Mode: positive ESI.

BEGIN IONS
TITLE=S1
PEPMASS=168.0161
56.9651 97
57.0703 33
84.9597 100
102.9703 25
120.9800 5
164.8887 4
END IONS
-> Likely inorganic or metal-containing ion. Retention time: 68 s.

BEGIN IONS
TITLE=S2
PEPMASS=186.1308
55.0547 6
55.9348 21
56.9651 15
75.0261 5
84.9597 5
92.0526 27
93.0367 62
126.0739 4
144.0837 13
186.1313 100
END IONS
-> Best ion formula, uncertain: C10H20NS+. This ion alone may not settle the call. Retention time: 405 s.

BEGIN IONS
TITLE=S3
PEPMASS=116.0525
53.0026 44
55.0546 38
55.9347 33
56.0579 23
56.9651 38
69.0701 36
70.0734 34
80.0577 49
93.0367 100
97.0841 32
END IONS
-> Best ion formula, uncertain: C5H10NS+. This spectrum alone may not be enough to confirm it. Retention time: 46 s.

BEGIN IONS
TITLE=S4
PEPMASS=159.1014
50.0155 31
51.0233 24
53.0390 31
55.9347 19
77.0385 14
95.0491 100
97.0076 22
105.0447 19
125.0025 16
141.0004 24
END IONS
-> Likely formula C8H14O3 ([M+H]+, ion C8H15O3+). Retention time: 319 s.
Peak formulas, by exact mass: 50.0155 C4H2+•; 51.0233 C4H3+; 53.0390 C4H5+; 77.0385 C6H5+; 95.0491 C6H7O+

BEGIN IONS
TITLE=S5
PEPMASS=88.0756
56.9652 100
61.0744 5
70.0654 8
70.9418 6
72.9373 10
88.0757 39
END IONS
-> Best ion formula, uncertain: C4H10NO+. Much of the strong signal is not assigned to this ion. Retention time: 246 s.

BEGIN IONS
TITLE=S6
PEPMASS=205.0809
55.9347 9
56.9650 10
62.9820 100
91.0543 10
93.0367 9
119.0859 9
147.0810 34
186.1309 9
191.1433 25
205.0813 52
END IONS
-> By mass alone: 119.0859 C9H11+, 91.0543 C7H7+. Formula: undetermined. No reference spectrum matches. Retention time: 420 s.

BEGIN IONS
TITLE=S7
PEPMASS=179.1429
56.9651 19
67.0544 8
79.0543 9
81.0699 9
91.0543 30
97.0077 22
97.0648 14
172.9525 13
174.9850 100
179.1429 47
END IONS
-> Best ion formula, uncertain: C12H19O+. Much of the strong signal is not assigned to this ion. Retention time: 45 s.

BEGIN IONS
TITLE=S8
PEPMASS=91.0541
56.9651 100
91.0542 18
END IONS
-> Best ion formula, uncertain: C7H7+. May be an in-source fragment. Much of the strong signal is not assigned to this ion. Retention time: 42 s.

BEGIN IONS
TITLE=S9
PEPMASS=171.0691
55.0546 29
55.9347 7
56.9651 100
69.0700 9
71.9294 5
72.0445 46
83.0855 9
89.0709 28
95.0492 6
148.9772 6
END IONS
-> By mass alone: 83.0855 C6H11+, 69.0700 C5H9+, 55.0546 C4H7+. Formula: undetermined. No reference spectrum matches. Retention time: 461 s.

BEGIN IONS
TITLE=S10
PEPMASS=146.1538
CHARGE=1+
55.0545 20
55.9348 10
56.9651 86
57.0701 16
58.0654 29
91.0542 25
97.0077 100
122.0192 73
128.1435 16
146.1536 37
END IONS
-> Best ion formula, uncertain: C8H20NO+. This spectrum alone may not be enough to confirm it. Much of the strong signal is not assigned to this ion. Retention time: 177 s.

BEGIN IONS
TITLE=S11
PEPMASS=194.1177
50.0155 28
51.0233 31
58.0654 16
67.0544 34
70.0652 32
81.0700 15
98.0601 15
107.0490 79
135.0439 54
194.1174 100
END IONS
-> Likely formula C11H15NO2 ([M+H]+, ion C11H16NO2+). Retention time: 45 s.
Peak formulas, by exact mass: 50.0155 C4H2+•; 51.0233 C4H3+; 58.0654 C3H8N+; 67.0544 C5H7+; 70.0652 C4H8N+; 81.0700 C6H9+; 98.0601 C5H8NO+; 107.0490 C7H7O+; 135.0439 C8H7O2+; 194.1174 precursor

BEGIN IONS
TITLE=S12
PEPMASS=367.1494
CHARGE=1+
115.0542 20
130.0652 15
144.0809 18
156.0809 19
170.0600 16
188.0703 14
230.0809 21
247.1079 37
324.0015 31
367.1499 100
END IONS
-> By mass alone: 156.0809 C11H10N+, 144.0809 C10H10N+, 130.0652 C9H8N+, 115.0542 C9H7+. Formula: undetermined. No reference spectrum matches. Retention time: 179 s.

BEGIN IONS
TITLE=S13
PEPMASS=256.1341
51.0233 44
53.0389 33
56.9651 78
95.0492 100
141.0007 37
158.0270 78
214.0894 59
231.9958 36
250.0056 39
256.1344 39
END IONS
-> By mass alone: 53.0389 C4H5+, 51.0233 C4H3+. Formula: undetermined. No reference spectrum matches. Retention time: 443 s.

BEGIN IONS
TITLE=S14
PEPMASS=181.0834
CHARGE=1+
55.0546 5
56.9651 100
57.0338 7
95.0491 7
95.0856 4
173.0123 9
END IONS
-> Composition C8H14NaO3+; not identified further. This ion alone may not settle the call. Much of the strong signal is not assigned to this ion. Retention time: 461 s.

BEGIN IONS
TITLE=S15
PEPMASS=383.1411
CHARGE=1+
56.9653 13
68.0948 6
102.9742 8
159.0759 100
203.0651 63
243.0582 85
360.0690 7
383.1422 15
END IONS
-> By mass alone: 159.0759 C6H11N2O3+. Ranked ion formulas (unconfirmed): C21H23N2O3S+ 0.31. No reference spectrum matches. Retention time: 461 s.

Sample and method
Sample origin: Homo sapiens
Mass spectrometer: Q Exactive
Study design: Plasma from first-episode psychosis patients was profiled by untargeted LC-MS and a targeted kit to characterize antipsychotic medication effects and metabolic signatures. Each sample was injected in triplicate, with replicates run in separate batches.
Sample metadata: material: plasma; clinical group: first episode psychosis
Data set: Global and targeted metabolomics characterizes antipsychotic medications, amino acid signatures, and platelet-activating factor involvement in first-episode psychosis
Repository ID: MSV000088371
